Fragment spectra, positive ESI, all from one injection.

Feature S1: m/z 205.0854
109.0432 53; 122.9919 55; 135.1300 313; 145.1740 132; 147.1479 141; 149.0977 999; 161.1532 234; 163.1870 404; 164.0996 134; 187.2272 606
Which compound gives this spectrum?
Best ion formula, uncertain: C12H13O3+. This scan alone may not settle the call. Much of the strong signal is not assigned to this ion. RT 34.4 min.

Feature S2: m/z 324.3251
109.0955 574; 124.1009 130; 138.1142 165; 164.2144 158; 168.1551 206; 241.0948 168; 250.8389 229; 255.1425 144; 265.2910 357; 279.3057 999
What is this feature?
Best ion formula, uncertain: C21H42NO+. Much of the strong signal is not assigned to this ion. RT 34.4 min.

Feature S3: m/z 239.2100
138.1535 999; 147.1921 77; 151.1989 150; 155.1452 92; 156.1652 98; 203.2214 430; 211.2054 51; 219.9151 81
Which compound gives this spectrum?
The ion is C14H27N2O+. This scan alone may not settle the call. Much of the strong signal is not assigned to this ion. RT 34.4 min.

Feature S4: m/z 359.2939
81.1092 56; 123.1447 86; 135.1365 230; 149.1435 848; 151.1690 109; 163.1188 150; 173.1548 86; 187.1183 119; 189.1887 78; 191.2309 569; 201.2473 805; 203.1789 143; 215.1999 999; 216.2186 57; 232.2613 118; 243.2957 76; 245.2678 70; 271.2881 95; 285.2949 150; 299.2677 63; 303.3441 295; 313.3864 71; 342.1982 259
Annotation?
Best ion formula, uncertain: C24H39O2+. Much of the strong signal is not assigned to this ion. RT 34.4 min.

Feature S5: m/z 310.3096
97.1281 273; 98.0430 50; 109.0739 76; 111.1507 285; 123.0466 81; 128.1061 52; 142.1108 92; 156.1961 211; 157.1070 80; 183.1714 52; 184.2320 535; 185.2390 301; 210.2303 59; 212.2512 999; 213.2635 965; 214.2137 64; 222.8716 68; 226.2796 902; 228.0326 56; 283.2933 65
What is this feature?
Best ion formula, uncertain: C20H40NO+. Much of the strong signal is not assigned to this ion. RT 34.5 min.

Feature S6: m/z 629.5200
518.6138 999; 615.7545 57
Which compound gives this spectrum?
Likely inorganic or metal-containing ion. This scan alone may not settle the call. Estimated probability 0.78. RT 34.6 min.

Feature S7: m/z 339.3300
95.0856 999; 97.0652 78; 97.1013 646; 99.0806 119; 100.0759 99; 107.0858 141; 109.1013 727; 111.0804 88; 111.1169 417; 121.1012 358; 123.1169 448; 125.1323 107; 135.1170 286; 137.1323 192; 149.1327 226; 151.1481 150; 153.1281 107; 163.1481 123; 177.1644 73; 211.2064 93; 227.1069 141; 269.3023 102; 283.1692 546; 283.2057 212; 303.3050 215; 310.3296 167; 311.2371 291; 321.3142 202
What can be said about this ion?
By mass alone: 137.1323 C10H17+, 135.1170 C10H15+, 125.1323 C9H17+, 123.1169 C9H15+, 121.1012 C9H13+, 111.1169 C8H15+, 109.1013 C8H13+, 107.0858 C8H11+, 97.1013 C7H13+, 97.0652 C6H9O+, 95.0856 C7H11+. RT 34.6 min.

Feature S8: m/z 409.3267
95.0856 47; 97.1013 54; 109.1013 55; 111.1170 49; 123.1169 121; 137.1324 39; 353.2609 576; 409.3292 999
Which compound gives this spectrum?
By mass alone: 137.1324 C10H17+, 123.1169 C9H15+, 111.1170 C8H15+, 109.1013 C8H13+, 97.1013 C7H13+, 95.0856 C7H11+. RT 34.6 min.

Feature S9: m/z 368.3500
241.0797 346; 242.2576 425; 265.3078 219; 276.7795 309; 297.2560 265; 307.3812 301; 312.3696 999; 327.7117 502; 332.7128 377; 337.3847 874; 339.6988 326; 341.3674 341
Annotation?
Best ion formula, uncertain: C23H46NO2+. This scan alone may not settle the call. Much of the strong signal is not assigned to this ion. RT 34.7 min.

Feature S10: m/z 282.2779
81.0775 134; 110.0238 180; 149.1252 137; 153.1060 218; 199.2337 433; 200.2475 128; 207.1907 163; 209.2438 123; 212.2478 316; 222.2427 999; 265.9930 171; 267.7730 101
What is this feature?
Best ion formula, uncertain: C18H36NO+. This scan alone may not settle the call. Much of the strong signal is not assigned to this ion. RT 34.7 min.

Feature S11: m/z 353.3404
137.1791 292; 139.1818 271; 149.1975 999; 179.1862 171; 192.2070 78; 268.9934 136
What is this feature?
The ion is C23H45O2+. This scan alone may not settle the call. Much of the strong signal is not assigned to this ion. RT 34.8 min.

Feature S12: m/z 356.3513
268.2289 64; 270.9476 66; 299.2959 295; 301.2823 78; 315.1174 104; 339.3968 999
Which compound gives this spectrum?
The ion is C22H46NO2+. Much of the strong signal is not assigned to this ion. RT 34.8 min.

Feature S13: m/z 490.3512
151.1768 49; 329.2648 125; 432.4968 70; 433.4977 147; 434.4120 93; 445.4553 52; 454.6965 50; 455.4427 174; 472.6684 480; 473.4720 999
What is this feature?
Best ion formula, uncertain: C29H48NO5+. This scan alone may not settle the call. Much of the strong signal is not assigned to this ion. RT 34.8 min.

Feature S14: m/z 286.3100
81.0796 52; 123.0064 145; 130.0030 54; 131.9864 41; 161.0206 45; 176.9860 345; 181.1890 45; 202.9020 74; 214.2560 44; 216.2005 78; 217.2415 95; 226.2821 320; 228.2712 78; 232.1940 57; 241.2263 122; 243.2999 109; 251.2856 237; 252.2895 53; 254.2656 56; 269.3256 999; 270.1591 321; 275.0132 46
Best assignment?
Best ion formula, uncertain: C18H40NO+. Much of the strong signal is not assigned to this ion. RT 34.9 min.

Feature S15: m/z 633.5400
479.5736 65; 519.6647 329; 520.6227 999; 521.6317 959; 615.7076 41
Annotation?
Likely inorganic or metal-containing ion. Estimated probability 0.65. RT 34.9 min.

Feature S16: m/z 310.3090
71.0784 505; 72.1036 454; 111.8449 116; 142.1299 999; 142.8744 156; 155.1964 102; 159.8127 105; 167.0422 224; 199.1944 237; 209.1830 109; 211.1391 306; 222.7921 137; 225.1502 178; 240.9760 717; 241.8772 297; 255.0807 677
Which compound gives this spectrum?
Best ion formula, uncertain: C20H40NO+. This scan alone may not settle the call. Much of the strong signal is not assigned to this ion. RT 34.9 min.

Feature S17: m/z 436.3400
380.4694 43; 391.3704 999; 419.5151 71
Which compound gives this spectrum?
Best ion formula, uncertain: C26H46NO4+. This scan alone may not settle the call. Much of the strong signal is not assigned to this ion. RT 34.9 min.

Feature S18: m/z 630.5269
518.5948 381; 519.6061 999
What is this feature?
Likely inorganic or metal-containing ion. This scan alone may not settle the call. Estimated probability 0.66. RT 35.0 min.

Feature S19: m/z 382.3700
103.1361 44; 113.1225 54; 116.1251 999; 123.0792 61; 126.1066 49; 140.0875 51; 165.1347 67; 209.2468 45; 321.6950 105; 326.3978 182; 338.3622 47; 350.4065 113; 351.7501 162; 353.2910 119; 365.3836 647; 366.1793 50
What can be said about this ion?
Best ion formula, uncertain: C24H48NO2+. This scan alone may not settle the call. Much of the strong signal is not assigned to this ion. RT 35.4 min.

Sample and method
Organism or sample type: Homo sapiens
Mass spectrometer: LTQ Orbitrap Velos
Preparation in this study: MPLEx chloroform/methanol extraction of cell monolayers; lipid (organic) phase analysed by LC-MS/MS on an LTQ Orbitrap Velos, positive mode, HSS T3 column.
Time: 12 h
Treatment: icMERS-CoV infection
Method: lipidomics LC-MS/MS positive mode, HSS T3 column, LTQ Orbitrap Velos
Material: primary human airway epithelial cells
Title: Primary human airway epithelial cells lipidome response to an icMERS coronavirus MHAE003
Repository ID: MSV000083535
